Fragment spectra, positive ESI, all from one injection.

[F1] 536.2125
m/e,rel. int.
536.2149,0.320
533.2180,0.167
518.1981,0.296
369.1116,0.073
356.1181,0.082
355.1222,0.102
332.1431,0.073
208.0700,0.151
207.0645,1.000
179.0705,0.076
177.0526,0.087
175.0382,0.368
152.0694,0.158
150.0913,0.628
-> Ion C26H34NO11+, likely [M+H]+ of C26H33NO11; structure open. Confidence 0.89. Retention time: 122 s.
Assigned peaks: 150.0913: C9H12NO+; 152.0694: C8H10NO2+; 175.0382: C10H7O3+; 179.0705: C10H11O3+; 207.0645: C11H11O4+; 355.1222: C13H23O11+; 356.1181: C12H22NO11+; 518.1981: C26H32NO10+ (H2O lost); 536.2149: precursor
Ranked candidates for C26H33NO11 [M+H]+: CNCC(O)c1ccc(OC2OC(COC(=O)C=Cc3cc(OC)c(O)c(OC)c3)C(O)C(O)C2O)cc1 (in silico): 0.14; something else: 0.86

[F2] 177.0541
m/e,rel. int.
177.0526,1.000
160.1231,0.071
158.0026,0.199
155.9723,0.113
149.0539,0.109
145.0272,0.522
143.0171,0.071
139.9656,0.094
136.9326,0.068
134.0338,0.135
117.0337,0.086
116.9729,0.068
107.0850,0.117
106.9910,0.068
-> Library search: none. No formula scored well. Neutral losses: CH4O to 145.0272, C2H4O2 to 117.0337. Retention time: 143 s.

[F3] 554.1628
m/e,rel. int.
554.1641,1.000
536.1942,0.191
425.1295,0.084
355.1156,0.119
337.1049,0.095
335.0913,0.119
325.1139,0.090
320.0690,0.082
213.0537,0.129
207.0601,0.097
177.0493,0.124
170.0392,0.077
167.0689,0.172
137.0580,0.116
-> Best ion formula, uncertain: C26H29NNaO11+. Another ion of the same compound would help confirm this. Confidence 0.80. Retention time: 171 s.
Assigned peaks: 137.0580: C6H10NaO2+; 325.1139: C12H21O10+; 554.1641: precursor

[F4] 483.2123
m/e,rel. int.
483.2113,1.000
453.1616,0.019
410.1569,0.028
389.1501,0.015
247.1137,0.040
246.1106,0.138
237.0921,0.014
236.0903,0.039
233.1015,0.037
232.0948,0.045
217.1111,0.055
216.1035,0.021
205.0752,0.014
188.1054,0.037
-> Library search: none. Ranked ion formulas (unconfirmed): C26H31N2O7+ (94% of fragment height). Retention time: 175 s.

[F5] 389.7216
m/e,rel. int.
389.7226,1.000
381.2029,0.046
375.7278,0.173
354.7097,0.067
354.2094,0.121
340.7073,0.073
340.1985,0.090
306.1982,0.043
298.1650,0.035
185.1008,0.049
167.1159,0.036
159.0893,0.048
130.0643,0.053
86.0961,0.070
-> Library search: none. No formula scored well. Fragments with one fitting formula: 86.0961 C5H12N+. Possible markers: 86.0961 (leucine or isoleucine immonium). Retention time: 179 s.

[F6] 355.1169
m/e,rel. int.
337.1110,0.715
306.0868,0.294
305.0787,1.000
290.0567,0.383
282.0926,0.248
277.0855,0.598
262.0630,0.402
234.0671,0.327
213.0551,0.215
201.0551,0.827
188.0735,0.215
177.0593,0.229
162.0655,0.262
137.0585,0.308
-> Ion C20H19O6+, likely [M+H]+ of C20H18O6; structure open. Retention time: 211 s.

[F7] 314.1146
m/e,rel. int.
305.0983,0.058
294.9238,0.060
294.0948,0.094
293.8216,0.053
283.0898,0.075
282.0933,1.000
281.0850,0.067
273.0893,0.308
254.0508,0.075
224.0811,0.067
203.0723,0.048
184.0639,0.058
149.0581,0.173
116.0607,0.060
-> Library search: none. Ranked ion formulas (unconfirmed): C21H16NO2+ (49% of fragment height). Retention time: 290 s.

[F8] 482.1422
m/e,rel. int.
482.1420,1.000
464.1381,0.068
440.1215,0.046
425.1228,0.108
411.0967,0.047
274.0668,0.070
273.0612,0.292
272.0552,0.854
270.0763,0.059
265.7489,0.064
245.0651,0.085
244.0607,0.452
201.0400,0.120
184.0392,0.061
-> Ion C25H24NO9+, likely [M+H]+ of C25H23NO9; structure open. Confidence 0.88. Retention time: 314 s.
Assigned peaks: 184.0392: C11H6NO2+; 201.0400: C8H9O6+; 244.0607: C13H10NO4+; 270.0763: C15H12NO4+; 272.0552: C14H10NO5+; 425.1228: C23H21O8+ (C2H3NO lost); 482.1420: precursor

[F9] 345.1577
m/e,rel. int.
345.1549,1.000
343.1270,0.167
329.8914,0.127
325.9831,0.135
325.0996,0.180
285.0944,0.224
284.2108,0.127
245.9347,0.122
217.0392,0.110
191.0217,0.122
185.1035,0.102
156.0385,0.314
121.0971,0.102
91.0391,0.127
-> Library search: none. No formula scored well. Fragments with one fitting formula: 91.0391 C3H7O3+. Retention time: 354 s.

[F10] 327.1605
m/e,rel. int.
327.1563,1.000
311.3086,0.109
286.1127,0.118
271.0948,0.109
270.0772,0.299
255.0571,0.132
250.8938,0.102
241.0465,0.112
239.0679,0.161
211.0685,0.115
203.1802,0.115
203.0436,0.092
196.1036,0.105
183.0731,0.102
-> The ion is C20H23O4+. This scan alone may not settle the call. Retention time: 379 s.

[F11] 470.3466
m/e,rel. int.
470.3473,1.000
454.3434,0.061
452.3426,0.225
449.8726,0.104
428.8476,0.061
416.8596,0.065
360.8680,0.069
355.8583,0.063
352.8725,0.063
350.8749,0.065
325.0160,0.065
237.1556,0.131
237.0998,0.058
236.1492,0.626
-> Best ion formula, uncertain: C26H48NO6+. Confidence 0.68. Retention time: 389 s.
Assigned peaks: 236.1492: C10H22NO5+; 470.3473: precursor

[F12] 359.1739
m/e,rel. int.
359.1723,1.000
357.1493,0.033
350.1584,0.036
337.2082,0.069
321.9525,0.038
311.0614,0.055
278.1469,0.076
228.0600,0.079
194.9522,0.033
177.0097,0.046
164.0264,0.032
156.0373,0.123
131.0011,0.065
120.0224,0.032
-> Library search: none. No formula scored well. Retention time: 399 s.

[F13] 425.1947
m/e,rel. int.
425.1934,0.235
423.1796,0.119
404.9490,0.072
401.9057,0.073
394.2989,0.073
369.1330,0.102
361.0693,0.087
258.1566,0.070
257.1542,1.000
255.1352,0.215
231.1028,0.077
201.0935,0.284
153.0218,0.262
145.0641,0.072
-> Best ion formula, uncertain: C25H29O6+. Confidence 0.60. Retention time: 407 s.
Assigned peaks: 145.0641: C10H9O+; 231.1028: C14H15O3+; 257.1542: C17H21O2+; 369.1330: C21H21O6+ (C4H8 lost); 425.1934: precursor

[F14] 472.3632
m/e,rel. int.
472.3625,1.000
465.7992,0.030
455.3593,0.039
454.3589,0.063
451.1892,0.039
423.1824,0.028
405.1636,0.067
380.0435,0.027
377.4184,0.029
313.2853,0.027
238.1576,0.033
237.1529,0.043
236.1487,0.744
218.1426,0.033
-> Best ion formula, uncertain: C26H50NO6+. Confidence 0.63. Retention time: 422 s.
Assigned peaks: 236.1487: C10H22NO5+; 238.1576: C17H20N+; 472.3625: precursor

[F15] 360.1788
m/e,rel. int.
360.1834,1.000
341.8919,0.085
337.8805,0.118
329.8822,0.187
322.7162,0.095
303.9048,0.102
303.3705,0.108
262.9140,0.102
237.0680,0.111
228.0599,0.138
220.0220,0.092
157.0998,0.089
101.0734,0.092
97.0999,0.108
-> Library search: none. No formula scored well. Neutral losses: C8H13NO5 to 157.0998. Fragments with one fitting formula: 97.0999 C7H13+. Retention time: 431 s.

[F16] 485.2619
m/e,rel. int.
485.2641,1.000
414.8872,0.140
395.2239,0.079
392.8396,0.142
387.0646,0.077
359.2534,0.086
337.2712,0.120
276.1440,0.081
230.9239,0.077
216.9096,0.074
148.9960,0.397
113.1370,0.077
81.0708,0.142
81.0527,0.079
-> Best ion formula, uncertain: C23H43NaO7P+. This scan alone may not settle the call. Retention time: 480 s.

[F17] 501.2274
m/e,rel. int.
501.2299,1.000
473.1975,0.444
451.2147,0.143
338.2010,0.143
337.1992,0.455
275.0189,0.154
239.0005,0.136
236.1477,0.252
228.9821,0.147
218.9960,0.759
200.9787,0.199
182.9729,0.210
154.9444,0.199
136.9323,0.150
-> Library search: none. No formula scored well. Neutral losses: C2H4 to 473.1975. Retention time: 484 s.

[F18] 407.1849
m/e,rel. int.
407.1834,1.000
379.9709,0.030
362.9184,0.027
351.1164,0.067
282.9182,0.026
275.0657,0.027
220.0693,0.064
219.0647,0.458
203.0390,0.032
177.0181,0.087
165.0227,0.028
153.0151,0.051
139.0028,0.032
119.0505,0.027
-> Ion C25H27O5+, likely [M+H]+ of C25H26O5; structure open. This scan alone may not settle the call. Confidence 0.90. Retention time: 511 s.
Assigned peaks: 119.0505: C8H7O+; 177.0181: C9H5O4+; 219.0647: C12H11O4+; 407.1834: precursor
Ranked candidates for C25H26O5 [M+H]+: CC(C)=CCc1cccc(C2CC(=O)c3c(O)cc4c(c3O2)C=CC(C)(C)O4)c1O: 0.07; CC(C)=CCc1cc(C2CC(=O)c3c(O)cc4c(c3O2)C=CC(C)(C)O4)ccc1O: 0.05; something else: 0.88

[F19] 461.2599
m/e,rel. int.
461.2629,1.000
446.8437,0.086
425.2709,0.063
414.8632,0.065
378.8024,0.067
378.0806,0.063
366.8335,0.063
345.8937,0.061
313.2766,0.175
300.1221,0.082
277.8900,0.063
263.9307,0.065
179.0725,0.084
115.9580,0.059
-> Best ion formula, uncertain: C21H43NaO7P+. Another ion of the same compound would help confirm this. Retention time: 523 s.

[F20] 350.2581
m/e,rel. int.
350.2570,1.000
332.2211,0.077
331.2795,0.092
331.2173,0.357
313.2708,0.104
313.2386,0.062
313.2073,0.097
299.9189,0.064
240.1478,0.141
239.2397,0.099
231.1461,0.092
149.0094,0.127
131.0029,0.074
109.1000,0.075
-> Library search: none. No formula scored well. Retention time: 560 s.

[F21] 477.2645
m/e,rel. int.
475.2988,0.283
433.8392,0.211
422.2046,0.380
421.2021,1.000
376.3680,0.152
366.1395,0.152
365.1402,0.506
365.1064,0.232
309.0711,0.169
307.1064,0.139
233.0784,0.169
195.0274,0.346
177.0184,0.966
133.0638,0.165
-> Best ion formula, uncertain: C30H37O5+. Some main peaks are unassigned, so the spectrum may be mixed. Retention time: 563 s.

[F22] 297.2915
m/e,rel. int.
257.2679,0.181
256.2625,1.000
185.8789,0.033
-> Best ion formula, uncertain: C18H37N2O+. This scan alone may not settle the call. Confidence 0.69. Retention time: 637 s.
Assigned peaks: 256.2625: C16H34NO+ (C2H3N lost)

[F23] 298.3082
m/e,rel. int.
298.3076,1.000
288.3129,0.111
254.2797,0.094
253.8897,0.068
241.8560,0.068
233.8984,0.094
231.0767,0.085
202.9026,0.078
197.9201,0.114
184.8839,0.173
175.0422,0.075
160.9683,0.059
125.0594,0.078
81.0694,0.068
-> Best ion formula, uncertain: C19H40NO+. This scan alone may not settle the call. Retention time: 704 s.

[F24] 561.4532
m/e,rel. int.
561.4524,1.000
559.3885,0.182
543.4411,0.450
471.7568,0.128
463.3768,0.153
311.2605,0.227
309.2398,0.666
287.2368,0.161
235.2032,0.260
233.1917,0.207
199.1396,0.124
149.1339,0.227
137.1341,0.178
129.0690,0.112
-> Best ion formula, uncertain: C35H61O5+. Retention time: 709 s.

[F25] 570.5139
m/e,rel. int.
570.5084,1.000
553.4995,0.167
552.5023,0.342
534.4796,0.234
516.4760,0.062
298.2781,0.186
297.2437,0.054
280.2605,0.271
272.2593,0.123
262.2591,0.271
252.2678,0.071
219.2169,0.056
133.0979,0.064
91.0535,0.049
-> Best ion formula, uncertain: C34H68NO5+. This scan alone may not settle the call. Retention time: 736 s.

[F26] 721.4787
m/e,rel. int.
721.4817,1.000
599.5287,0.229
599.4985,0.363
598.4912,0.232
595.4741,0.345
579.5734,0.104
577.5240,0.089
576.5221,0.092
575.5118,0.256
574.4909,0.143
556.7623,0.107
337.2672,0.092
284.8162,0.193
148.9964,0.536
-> Best ion formula, uncertain: C39H71NaO8P+. Another ion of the same compound would help confirm this. Retention time: 738 s.

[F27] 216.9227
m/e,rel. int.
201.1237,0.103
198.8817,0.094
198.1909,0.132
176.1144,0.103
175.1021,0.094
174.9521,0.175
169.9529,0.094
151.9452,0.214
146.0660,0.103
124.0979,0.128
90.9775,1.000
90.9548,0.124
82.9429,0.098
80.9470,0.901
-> Likely inorganic or metal-containing ion. This scan alone may not settle the call. Confidence 0.78. Retention time: 807 s.

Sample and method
Sample origin: Citrus sinensis
MS platform: maXis 4G
Preparation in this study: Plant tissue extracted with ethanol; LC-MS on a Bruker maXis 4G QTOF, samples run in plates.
Sample: strain: Valencia; material: Budwood; hlb disease rating: 4; health: Sick; genotype: rootstock: Swingle
Data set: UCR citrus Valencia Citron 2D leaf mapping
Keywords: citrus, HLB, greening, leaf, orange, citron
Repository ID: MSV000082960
